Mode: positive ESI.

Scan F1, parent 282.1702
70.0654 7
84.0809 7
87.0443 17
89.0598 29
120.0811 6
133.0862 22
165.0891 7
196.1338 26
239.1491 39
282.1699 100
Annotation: Ion formula C15H24NO4+; adduct and structure open. Confidence 1.00. It comes off at 56 s.
Peak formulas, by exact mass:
70.0654 = C4H8N+
84.0809 = C5H10N+
87.0443 = C4H7O2+
120.0811 = C8H10N+
196.1338 = C11H18NO2+ (C4H6O2 lost)
282.1699 = C15H24NO4+ precursor

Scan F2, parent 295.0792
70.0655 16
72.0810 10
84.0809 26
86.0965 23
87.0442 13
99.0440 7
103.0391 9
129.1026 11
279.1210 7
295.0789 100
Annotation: Low-mass fragments fit 129.1026 C6H13N2O+, 103.0391 C4H7O3+, 99.0440 C5H7O2+, 87.0442 C4H7O2+, 86.0965 C5H12N+, 84.0809 C5H10N+, 72.0810 C4H10N+, 70.0655 C4H8N+. No formula scored well. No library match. It comes off at 140 s.

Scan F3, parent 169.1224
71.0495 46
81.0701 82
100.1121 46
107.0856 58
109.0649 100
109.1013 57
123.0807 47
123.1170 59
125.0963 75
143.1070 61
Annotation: Ion C10H17O2+, likely [M+H]+ of C10H16O2; structure open. Confidence 0.88. It comes off at 157 s.
Structure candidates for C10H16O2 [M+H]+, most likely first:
diosphenol, CC1=C(O)C(=O)C(C(C)C)CC1 (0.10)
Geranic acid, CC(C)=CCCC(C)=CC(=O)O (0.05)
Massoia lactone, CCCCCC1CC=CC(=O)O1 (0.04)
something else (0.81)
Peak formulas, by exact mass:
71.0495 = C4H7O+ (C6H10O lost)
81.0701 = C6H9+ (C4H8O2 lost)
107.0856 = C8H11+ (C2H6O2 lost)
109.0649 = C7H9O+ (C3H8O lost)
109.1013 = C8H13+ (C2H4O2 lost)
123.0807 = C8H11O+ (C2H6O lost)
123.1170 = C9H15+ (CH2O2 lost)
125.0963 = C8H13O+ (C2H4O lost)
143.1070 = C8H15O2+ (C2H2 lost)

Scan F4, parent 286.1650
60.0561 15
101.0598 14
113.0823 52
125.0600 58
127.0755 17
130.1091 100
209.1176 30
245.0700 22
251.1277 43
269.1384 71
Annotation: Ion C14H24NO5+, likely [M+NH4]+ of C14H20O5; structure open. Confidence 0.94. It comes off at 182 s.
Peak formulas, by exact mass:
101.0598 = C5H9O2+
125.0600 = C7H9O2+
127.0755 = C7H11O2+
209.1176 = C12H17O3+ (C2H7NO2 lost)
251.1277 = C14H19O4+ (H2O + NH3 lost)
269.1384 = C14H21O5+ (NH3 lost)

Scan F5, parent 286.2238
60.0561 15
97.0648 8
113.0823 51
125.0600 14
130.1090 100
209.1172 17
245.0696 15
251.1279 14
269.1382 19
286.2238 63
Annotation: Low-mass fragments fit 113.0823 C4H9N4+. Tentative formulas, best first: C13H28N5O2+, score 0.12. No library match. It comes off at 185 s.

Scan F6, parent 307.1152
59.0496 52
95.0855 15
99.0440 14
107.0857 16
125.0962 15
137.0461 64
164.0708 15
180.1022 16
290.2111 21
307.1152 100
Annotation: Low-mass fragments fit 137.0461 C5H5N4O+, 125.0962 C8H13O+, 107.0857 C8H11+, 99.0440 C5H7O2+, 95.0855 C7H11+, 59.0496 C3H7O+. No formula scored well. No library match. It comes off at 189 s.

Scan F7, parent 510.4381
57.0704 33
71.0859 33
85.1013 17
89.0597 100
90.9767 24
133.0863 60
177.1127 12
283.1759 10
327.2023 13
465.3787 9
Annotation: [M+NH4]+ of C27H56O7; a weak lead is CCCCCCCCCCCCCCCOCCOCCOCCOCCOCCOCCO or something close to it. Class: Organooxygen compounds. Confidence 0.62. It comes off at 364 s.
Structure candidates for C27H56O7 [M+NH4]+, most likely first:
CCCCCCCCCCCCCCCOCCOCCOCCOCCOCCOCCO (0.62)
something else (0.38)
Peak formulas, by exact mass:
57.0704 = C4H9+
71.0859 = C5H11+
85.1013 = C6H13+
283.1759 = C12H27O7+
465.3787 = C25H53O7+ (C2H7N lost)

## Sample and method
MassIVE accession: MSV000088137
